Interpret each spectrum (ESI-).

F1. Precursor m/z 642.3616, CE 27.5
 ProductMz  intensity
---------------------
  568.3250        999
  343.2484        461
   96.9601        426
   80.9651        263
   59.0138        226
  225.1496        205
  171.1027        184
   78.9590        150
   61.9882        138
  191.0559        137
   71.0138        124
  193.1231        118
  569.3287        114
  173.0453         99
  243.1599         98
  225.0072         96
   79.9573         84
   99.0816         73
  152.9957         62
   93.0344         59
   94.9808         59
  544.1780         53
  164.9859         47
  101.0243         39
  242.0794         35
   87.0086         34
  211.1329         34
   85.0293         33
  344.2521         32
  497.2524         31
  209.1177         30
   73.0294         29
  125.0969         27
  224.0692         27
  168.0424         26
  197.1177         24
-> Small ions: 99.0816 C6H11O-, 71.0138 C3H3O2-, 59.0138 C2H3O2-.

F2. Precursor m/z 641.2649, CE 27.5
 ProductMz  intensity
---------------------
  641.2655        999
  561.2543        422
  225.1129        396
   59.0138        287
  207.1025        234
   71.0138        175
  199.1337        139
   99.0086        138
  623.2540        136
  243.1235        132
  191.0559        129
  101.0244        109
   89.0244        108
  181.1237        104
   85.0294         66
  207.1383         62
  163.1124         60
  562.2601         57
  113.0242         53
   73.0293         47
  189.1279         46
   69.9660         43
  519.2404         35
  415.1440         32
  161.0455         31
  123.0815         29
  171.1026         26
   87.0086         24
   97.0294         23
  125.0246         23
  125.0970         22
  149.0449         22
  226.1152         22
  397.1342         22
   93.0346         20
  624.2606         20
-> Ion C27H45O17-, likely [M-H]- of C27H46O17; structure open.

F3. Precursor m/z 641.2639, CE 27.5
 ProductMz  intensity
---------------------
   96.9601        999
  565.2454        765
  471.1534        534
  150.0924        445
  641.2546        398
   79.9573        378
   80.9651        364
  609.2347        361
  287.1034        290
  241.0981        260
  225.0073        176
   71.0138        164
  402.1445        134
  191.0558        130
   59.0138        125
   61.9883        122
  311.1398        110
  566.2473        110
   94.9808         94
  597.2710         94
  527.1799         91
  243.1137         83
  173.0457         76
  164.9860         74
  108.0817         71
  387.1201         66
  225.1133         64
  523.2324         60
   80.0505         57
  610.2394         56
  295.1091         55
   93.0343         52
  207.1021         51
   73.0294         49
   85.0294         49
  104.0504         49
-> Small ions: 150.0924 C9H12NO-, 71.0138 C3H3O2-, 59.0138 C2H3O2-.

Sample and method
Source given for the study: Calystegia hederacea
Acquired on: Q Exactive
Study: Reference metabolome of Calystegia hederacea, several tissues, redundant spectra removed
